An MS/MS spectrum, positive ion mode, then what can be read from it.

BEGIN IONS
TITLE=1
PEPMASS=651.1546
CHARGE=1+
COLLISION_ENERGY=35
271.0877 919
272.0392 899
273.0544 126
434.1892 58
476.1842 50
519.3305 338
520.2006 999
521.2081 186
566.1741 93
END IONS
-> Best ion formula, uncertain: C29H31O17+. A better scan would help confirm this. Some main peaks are unassigned, so the spectrum may be mixed. tR 47.6 min.

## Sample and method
Listed for the study as a whole: Petroselinum crispum, blank sample
Mass spectrometer: LTQ-FT (Thermo Fisher Scientific)
Sample: tissue: shoot; organism: Petroselinum crispum; treatment: cultivation shelf grown, 15N labeled; cultivar: Paramount
Study: LC-MS analysis of parsley
Repository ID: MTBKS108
